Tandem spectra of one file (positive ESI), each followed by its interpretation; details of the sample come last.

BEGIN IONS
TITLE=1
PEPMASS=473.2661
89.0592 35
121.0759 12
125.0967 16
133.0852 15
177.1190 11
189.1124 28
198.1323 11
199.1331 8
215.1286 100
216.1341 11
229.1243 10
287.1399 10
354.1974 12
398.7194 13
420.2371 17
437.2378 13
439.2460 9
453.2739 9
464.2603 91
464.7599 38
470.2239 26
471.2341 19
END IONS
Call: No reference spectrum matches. No confident formula. Small ions: 121.0759 C7H9N2+, 89.0592 C4H9O2+. Commonly read as 89.0592 (polyethylene glycol unit), though other structures fit. RT = 3.8 min

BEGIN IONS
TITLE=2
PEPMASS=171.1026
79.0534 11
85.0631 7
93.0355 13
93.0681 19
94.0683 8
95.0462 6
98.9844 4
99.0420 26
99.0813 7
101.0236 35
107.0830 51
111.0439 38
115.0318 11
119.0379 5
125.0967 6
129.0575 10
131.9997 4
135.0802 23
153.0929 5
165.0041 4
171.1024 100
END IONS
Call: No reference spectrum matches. No confident formula. Losses from the precursor: H2O to 153.0929, 2 H2O to 135.0802, CH2O2 to 125.0967. Small ions: 111.0439 C6H7O2+, 101.0236 C4H5O3+, 79.0534 C6H7+. RT = 3.9 min

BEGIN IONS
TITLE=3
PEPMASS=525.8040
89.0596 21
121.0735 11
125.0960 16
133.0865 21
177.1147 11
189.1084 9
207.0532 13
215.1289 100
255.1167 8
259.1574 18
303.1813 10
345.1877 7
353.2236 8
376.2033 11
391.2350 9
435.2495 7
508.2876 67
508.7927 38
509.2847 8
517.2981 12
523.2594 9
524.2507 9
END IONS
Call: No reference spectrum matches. No confident formula. Small ions: 125.0960 C8H13O+, 89.0596 C4H9O2+. Commonly read as 89.0596 (polyethylene glycol unit), though other structures fit. RT = 3.9 min

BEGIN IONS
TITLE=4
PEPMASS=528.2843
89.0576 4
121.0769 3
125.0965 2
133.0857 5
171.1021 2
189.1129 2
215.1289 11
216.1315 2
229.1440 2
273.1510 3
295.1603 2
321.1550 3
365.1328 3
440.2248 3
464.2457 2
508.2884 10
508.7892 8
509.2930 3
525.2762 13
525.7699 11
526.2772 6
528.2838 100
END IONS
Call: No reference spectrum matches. No confident formula. Small ions: 133.0857 C6H13O3+, 125.0965 C8H13O+. Commonly read as 133.0857 (polyethylene glycol unit), though other structures fit. RT = 3.9 min

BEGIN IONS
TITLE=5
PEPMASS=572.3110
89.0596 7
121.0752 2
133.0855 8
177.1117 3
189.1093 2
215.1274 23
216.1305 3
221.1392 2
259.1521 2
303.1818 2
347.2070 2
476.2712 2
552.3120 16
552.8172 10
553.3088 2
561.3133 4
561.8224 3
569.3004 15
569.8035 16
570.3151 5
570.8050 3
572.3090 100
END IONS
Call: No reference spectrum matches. No confident formula. Small ions: 121.0752 C7H9N2+, 89.0596 C4H9O2+. Commonly read as 89.0596 (polyethylene glycol unit), though other structures fit. RT = 3.9 min

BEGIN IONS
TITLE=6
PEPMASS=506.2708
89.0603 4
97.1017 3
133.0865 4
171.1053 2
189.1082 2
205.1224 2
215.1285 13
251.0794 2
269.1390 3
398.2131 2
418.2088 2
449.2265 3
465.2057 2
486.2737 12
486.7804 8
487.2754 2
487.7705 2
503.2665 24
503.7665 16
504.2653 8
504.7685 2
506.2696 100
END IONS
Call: Best ion formula, uncertain: C25H41NNaO8+. This ion alone may not settle the call. RT = 3.8 min

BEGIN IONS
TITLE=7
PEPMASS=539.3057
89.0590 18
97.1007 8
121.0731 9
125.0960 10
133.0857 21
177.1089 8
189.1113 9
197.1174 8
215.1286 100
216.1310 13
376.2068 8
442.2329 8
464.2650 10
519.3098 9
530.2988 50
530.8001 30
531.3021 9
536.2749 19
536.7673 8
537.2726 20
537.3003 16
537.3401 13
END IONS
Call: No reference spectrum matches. No confident formula. Small ions: 133.0857 C6H13O3+, 125.0960 C8H13O+, 97.1007 C7H13+, 89.0590 C4H9O2+. Commonly read as 133.0857 (polyethylene glycol unit), 89.0590 (polyethylene glycol unit), though other structures fit. RT = 3.9 min

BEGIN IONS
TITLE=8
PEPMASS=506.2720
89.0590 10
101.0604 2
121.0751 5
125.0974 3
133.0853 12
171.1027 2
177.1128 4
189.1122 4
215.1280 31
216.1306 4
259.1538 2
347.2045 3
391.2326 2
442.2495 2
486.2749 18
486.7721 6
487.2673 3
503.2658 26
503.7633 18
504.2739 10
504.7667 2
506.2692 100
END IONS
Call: Best ion formula, uncertain: C25H41NNaO8+. This ion alone may not settle the call. RT = 3.9 min

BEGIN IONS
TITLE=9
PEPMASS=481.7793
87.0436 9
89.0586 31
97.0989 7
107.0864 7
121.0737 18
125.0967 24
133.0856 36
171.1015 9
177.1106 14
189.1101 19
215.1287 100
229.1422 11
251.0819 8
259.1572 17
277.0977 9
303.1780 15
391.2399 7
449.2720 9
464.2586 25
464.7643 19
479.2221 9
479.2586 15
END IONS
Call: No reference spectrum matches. No confident formula. Small ions: 171.1015 C9H15O3+, 133.0856 C6H13O3+, 87.0436 C4H7O2+. Commonly read as 133.0856 (polyethylene glycol unit), though other structures fit. RT = 3.8 min

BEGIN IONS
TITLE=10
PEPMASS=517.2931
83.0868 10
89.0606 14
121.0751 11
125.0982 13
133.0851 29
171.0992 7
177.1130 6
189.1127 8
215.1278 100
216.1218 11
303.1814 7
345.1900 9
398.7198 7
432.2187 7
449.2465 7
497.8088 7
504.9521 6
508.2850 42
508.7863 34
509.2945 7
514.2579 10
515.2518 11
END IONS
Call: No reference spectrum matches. No confident formula. Small ions: 121.0751 C7H9N2+. RT = 3.9 min

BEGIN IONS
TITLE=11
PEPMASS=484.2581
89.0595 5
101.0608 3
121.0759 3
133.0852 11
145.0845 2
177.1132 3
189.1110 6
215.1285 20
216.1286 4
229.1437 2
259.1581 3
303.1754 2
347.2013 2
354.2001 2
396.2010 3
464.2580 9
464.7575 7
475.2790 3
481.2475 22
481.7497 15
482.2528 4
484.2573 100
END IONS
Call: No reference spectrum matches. No confident formula. Small ions: 121.0759 C7H9N2+, 89.0595 C4H9O2+. Commonly read as 89.0595 (polyethylene glycol unit), though other structures fit. RT = 3.8 min

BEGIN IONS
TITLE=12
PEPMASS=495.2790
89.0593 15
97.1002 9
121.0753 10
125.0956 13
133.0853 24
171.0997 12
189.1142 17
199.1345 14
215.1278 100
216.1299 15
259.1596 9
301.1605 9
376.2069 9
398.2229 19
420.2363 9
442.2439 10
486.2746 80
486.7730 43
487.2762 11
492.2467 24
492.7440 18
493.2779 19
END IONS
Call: Best ion formula, uncertain: C23H43O11+. A better scan would help confirm this. Much of the strong signal is not assigned to this ion. RT = 3.9 min

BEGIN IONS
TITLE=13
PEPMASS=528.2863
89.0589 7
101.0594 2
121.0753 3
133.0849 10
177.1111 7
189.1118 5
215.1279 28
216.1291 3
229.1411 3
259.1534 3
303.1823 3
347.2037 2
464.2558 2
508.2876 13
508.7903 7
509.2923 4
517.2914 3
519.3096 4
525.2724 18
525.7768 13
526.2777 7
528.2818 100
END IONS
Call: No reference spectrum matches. No confident formula. Small ions: 121.0753 C7H9N2+, 101.0594 C5H9O2+, 89.0589 C4H9O2+. Commonly read as 89.0589 (polyethylene glycol unit), though other structures fit. RT = 3.9 min

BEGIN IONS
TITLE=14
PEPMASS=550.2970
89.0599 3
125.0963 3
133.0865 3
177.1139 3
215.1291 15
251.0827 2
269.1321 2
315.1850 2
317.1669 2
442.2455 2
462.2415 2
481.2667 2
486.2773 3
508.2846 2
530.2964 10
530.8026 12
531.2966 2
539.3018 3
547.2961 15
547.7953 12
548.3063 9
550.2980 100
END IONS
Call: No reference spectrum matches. No confident formula. Losses from the precursor: C2H2O to 508.2846. Small ions: 125.0963 C8H13O+, 89.0599 C4H9O2+. Commonly read as 89.0599 (polyethylene glycol unit), though other structures fit. RT = 3.9 min

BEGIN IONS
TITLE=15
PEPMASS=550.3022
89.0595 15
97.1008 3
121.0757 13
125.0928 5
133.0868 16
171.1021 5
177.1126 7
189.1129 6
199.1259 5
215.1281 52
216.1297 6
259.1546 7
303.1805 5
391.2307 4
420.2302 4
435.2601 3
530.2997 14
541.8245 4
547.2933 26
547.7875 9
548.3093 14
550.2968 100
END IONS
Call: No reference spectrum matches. No confident formula. Small ions: 121.0757 C7H9N2+, 97.1008 C7H13+, 89.0595 C4H9O2+. Commonly read as 89.0595 (polyethylene glycol unit), though other structures fit. RT = 3.9 min
